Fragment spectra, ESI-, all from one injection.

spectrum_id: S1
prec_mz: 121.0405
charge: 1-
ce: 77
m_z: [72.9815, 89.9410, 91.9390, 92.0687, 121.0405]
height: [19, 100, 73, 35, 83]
Tentative composition C6H5N2O-. RT = 430 s

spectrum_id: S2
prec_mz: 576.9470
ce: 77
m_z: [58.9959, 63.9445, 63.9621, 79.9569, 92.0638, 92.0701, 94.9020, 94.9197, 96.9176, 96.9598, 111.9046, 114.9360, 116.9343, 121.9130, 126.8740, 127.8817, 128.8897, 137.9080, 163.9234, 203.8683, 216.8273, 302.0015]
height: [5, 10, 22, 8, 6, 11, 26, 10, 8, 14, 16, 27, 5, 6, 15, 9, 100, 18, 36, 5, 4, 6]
Likely inorganic or metal-containing ion. Estimated probability 0.80. RT = 438 s

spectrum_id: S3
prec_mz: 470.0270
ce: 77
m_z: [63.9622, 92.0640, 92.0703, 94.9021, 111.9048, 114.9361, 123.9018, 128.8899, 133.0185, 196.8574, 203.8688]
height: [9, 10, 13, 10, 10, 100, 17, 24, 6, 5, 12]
Likely inorganic or metal-containing ion. Estimated probability 0.65. RT = 437 s

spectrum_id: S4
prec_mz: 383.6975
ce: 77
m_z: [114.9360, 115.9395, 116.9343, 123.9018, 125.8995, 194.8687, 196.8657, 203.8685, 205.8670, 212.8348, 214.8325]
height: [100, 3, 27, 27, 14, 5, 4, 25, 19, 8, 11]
Likely inorganic or metal-containing ion. Estimated probability 0.80. RT = 432 s

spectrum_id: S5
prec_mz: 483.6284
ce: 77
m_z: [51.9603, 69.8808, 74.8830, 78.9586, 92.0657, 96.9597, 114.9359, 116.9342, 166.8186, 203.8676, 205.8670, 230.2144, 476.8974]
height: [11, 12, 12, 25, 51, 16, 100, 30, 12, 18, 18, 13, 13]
Likely inorganic or metal-containing ion. Estimated probability 0.65. RT = 432 s

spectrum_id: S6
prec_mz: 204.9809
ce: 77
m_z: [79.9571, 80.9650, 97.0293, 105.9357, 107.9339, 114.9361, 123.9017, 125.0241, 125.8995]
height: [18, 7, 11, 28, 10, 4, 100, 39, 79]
Likely formula C6H6O6S ([M-H]-, ion C6H5O6S-). Much of the strong signal is not assigned to this ion. RT = 435 s

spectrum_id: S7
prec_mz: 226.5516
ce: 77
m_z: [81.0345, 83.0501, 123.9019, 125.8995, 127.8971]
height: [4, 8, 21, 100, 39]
Likely inorganic or metal-containing ion. Estimated probability 0.80. The spectrum may be mixed. RT = 435 s

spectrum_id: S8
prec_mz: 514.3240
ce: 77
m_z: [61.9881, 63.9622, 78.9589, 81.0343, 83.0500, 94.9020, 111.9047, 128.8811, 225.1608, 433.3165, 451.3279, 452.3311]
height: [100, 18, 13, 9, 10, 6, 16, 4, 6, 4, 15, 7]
No formula scored well. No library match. The spectrum may be mixed. RT = 438 s

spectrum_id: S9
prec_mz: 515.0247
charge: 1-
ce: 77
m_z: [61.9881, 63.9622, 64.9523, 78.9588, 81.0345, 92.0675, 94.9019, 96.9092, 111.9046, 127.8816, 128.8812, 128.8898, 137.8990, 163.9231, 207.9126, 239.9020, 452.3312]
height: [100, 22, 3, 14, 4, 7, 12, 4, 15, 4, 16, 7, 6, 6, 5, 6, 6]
Likely inorganic or metal-containing ion. Estimated probability 0.80. The spectrum may be mixed. RT = 438 s

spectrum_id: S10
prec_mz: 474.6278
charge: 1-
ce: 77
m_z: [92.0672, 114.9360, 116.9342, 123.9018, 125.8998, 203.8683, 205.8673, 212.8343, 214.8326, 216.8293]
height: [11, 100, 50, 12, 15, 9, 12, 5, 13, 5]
Likely inorganic or metal-containing ion. Estimated probability 0.80. RT = 433 s

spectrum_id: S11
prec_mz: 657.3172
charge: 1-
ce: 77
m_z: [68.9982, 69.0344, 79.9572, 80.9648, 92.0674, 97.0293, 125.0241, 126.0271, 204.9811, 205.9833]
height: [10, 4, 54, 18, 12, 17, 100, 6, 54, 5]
No formula scored well. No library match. RT = 433 s

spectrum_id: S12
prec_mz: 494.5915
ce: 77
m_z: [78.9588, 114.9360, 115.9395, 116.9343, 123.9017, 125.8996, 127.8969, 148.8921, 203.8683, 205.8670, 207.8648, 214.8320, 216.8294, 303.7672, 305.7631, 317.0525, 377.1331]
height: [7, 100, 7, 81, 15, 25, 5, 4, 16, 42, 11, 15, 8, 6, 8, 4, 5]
Likely inorganic or metal-containing ion. Estimated probability 0.80. RT = 433 s

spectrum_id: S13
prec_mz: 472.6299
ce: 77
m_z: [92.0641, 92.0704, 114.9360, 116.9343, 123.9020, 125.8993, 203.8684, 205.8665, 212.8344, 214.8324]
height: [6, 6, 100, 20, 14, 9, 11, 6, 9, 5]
Likely inorganic or metal-containing ion. Estimated probability 0.80. RT = 433 s

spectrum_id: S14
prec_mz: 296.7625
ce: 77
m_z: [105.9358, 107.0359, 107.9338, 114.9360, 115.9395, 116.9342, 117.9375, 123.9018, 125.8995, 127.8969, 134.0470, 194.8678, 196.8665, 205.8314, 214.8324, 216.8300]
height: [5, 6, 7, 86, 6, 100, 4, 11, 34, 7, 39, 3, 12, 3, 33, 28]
Likely inorganic or metal-containing ion. Estimated probability 0.80. RT = 431 s

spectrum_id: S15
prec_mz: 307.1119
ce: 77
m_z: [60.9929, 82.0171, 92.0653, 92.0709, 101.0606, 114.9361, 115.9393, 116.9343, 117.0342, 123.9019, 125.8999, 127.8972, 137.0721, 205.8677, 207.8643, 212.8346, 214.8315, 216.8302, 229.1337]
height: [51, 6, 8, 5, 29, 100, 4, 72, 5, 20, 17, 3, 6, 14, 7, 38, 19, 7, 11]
Tentative composition C15H19N2O3S-. This spectrum alone may not be enough to confirm it. Much of the strong signal is not assigned to this ion. RT = 432 s

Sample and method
Acquired on: Thermo Q Exactive Orbitrap
Method: MS/MS negative mode
Run type: pooled QC
This injection: material: Cultured cells; chromatography: HILIC; SeQuant ZIC-pHILIC (150 x 4.2 mm, 5 um)
Data set: Chemoresistant Cancer Cell Lines are Characterized by Migratory, Amino Acid Metabolism, Protein Catabolism and IFN1 Signalling Perturbations
